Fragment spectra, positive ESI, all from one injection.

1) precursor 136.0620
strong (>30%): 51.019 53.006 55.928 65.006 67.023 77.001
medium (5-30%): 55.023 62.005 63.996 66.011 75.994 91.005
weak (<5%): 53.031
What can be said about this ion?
Tentative composition C5H6N5+. Much of the strong signal is not assigned to this ion. It comes off at 1.2 min.

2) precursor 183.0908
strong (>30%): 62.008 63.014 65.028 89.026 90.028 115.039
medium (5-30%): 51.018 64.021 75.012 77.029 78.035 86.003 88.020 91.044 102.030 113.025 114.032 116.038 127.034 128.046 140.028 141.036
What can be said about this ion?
The ion is C12H11N2+. This scan alone may not settle the call. Much of the strong signal is not assigned to this ion. It comes off at 1.2 min.

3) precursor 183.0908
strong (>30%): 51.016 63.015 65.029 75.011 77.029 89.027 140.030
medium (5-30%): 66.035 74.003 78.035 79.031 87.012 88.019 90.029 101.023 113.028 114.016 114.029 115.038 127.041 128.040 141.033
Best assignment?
Tentative composition C12H11N2+. This scan alone may not settle the call. Much of the strong signal is not assigned to this ion. It comes off at 1.2 min.

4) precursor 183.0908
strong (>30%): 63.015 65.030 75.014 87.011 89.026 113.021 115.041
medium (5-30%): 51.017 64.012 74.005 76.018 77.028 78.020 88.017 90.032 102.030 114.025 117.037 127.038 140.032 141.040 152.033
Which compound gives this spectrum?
The ion is C12H11N2+. This scan alone may not settle the call. Much of the strong signal is not assigned to this ion. It comes off at 1.2 min.

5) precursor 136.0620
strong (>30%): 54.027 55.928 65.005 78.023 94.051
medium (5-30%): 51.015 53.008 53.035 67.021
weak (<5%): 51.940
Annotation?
Tentative composition C5H6N5+. This scan alone may not settle the call. Much of the strong signal is not assigned to this ion. It comes off at 1.2 min.

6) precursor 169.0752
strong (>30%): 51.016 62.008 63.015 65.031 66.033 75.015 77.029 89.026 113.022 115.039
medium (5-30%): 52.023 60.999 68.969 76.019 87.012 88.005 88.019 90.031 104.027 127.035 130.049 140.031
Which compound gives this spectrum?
The ion is C11H9N2+. This scan alone may not settle the call. Much of the strong signal is not assigned to this ion. It comes off at 1.2 min.

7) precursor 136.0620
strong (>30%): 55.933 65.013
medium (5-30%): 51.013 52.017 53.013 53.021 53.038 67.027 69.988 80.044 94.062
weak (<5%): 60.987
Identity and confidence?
Assigned ions: 65.013 C3HN2+, 53.013 C2HN2+. The ion is C5H6N5+. Much of the strong signal is not assigned to this ion. It comes off at 1.2 min.

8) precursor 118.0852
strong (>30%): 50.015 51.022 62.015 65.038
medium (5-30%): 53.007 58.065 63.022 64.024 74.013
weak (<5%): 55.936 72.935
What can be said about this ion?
Precursor loses C2H4O2 to 58.065. Main product ions: 65.038 C5H5+, 51.022 C4H3+. Tentative composition C5H12NO2+. Likely class: Carboxylic acids and derivatives. Confidence 0.67. It comes off at 1.2 min.

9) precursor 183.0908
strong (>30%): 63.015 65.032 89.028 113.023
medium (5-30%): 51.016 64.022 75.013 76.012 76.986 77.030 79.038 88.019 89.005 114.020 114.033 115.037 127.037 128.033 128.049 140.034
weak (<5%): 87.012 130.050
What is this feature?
The ion is C12H11N2+. This scan alone may not settle the call. Much of the strong signal is not assigned to this ion. It comes off at 1.2 min.

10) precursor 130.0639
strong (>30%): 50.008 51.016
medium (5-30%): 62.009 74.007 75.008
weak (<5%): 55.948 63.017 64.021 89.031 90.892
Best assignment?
Tentative composition C9H8N+. Much of the strong signal is not assigned to this ion. It comes off at 1.2 min.

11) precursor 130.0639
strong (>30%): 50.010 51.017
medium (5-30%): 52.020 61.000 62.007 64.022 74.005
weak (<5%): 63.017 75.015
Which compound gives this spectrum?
Tentative composition C9H8N+. Much of the strong signal is not assigned to this ion. It comes off at 1.2 min.

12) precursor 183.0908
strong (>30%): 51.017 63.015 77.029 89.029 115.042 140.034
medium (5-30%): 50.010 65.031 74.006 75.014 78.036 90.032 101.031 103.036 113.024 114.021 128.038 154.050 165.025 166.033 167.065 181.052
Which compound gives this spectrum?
The ion is C12H11N2+. This scan alone may not settle the call. Much of the strong signal is not assigned to this ion. It comes off at 1.2 min.

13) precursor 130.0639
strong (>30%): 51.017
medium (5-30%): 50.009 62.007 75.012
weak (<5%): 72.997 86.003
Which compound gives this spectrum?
Tentative composition C9H8N+. Much of the strong signal is not assigned to this ion. It comes off at 1.3 min.

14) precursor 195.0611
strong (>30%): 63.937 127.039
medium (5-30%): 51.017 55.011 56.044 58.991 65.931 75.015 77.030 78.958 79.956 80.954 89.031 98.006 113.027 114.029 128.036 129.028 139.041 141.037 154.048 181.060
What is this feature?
Tentative composition C8H12NaO4+. Another ion of the same compound would help confirm this. Much of the strong signal is not assigned to this ion. It comes off at 1.3 min.

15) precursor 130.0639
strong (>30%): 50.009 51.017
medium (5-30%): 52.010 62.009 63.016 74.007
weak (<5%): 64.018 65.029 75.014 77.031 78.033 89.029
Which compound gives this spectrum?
Tentative composition C9H8N+. Much of the strong signal is not assigned to this ion. It comes off at 1.3 min.

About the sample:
Sample origin: Antarctic bacteria
Mass spectrometer: Agilent QTOF
Sample: medium: M2
Project: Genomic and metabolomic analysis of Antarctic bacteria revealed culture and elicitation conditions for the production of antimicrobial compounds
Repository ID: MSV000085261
